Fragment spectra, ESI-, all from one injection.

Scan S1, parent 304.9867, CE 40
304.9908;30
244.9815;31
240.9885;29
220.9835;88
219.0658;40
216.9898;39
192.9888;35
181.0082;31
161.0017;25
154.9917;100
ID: Unknown. The spectrum may be mixed. RT 5.7 min.

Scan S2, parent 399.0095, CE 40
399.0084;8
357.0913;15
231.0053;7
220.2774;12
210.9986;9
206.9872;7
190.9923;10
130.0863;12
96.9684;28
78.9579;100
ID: Ranked ion formulas (unconfirmed): C11H16N2O8PS2- (score 0.10, explains 88%). The spectrum may be mixed. RT 5.7 min.

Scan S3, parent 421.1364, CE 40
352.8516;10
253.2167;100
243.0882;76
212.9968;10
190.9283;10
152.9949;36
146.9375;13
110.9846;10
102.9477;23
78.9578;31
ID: Ion formula probably C18H21N4O8-. This ion alone may not settle the call. Much of the strong signal is not assigned to this ion. The spectrum may be mixed. RT 5.7 min.

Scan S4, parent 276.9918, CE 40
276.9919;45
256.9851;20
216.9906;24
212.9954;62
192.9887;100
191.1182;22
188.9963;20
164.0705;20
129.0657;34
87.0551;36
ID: No confident match or formula. The spectrum may be mixed. RT 5.7 min.

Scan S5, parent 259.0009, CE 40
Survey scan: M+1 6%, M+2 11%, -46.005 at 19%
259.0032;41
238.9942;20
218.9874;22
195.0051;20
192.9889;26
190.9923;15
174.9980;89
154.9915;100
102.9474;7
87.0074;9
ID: Mass differences fit HF to 238.9942. RT 5.7 min.

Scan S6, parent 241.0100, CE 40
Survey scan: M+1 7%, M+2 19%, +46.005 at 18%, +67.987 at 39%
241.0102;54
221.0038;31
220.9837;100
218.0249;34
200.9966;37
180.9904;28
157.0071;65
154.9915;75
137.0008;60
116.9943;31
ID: Composition C6H4F7O2-; not identified further. RT 5.7 min.
Annotated peaks: 241.0102: C6H4F7O2- (precursor) | 221.0038: C6H3F6O2- loss of HF | 157.0071: C5H2F5- loss of CH2F2O2 | 154.9915: C5F5- loss of CH4F2O2 | 137.0008: C5HF4- | 116.9943: C5F3-

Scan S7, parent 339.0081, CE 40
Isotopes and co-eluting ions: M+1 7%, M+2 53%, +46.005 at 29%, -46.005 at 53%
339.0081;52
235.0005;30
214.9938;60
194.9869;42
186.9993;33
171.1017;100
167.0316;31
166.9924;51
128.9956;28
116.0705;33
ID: Unknown. RT 5.7 min.

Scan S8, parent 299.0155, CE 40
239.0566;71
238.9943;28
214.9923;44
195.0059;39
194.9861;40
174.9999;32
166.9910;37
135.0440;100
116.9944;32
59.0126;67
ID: Composition C8H6F7O4-; not identified further. This ion alone may not settle the call. The spectrum may be mixed. RT 5.7 min.
Annotated peaks: 238.9943: C6H2F7O2- loss of C2H4O2 | 195.0059: C7H3F4O2- | 194.9861: C7F5O- | 166.9910: C6F5- | 116.9944: C5F3- | 59.0126: C2H3O2-

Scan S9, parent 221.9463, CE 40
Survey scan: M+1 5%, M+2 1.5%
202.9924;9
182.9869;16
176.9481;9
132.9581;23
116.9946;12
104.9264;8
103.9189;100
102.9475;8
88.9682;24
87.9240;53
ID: Reads as inorganic or metal-containing ion. RT 5.7 min.

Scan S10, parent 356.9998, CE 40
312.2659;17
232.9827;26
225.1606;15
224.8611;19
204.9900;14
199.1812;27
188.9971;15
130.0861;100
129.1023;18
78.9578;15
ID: Ranked ion formulas (unconfirmed): C7H11N4O9P2- (score 0.10, explains 65%). The spectrum may be mixed. RT 5.7 min.

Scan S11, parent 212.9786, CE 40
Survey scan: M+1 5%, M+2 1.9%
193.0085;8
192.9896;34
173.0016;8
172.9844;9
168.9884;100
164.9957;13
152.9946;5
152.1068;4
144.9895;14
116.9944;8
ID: [M-H]- of C4HF7O2; best candidate, uncertain: PFBA, O=C(O)C(F)(F)C(F)(F)C(F)(F)F. This spectrum alone may not be enough to confirm it. RT 5.8 min.
Ranked candidates for C4HF7O2 [M-H]-: PFBA, O=C(O)C(F)(F)C(F)(F)C(F)(F)F, p=0.65 | something else, p=0.35
Annotated peaks: 168.9884: C3F7- loss of CO2

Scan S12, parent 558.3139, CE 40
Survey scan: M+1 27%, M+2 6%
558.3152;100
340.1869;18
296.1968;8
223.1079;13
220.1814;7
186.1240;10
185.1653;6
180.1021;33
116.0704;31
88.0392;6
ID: Unknown. RT 5.8 min.

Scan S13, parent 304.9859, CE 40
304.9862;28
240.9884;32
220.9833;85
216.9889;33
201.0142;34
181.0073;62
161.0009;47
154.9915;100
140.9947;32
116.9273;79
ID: Ion formula probably C7H4F6NaO5-. This ion alone may not settle the call. The spectrum may be mixed. RT 5.8 min.
Annotated peaks: 304.9862: C7H4F6NaO5- (precursor) | 240.9884: C6H3F5NaO3- loss of CHFO2 | 181.0073: C4H3F6O- | 154.9915: C5H2F2NaO2-

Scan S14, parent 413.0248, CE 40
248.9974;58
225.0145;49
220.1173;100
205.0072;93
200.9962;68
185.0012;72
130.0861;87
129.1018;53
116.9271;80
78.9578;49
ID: Ranked ion formulas (unconfirmed): C12H18N2O8PS2- (score 0.26, explains 85%). The spectrum may be mixed. RT 5.8 min.

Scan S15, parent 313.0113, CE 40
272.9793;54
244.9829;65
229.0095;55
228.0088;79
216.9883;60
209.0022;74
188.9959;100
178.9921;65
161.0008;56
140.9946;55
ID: Reads as metal adduct ion. The spectrum may be mixed. RT 5.8 min.

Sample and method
Sample origin: Edwardsiella tarda
MS platform: Agilent 6470A
Sample: time: 5 h; medium: M9 minimal medium; material: Bacterial cells; treatment: control (no arginine); strain: ATCC 15947; sample source: Wild-type
Project: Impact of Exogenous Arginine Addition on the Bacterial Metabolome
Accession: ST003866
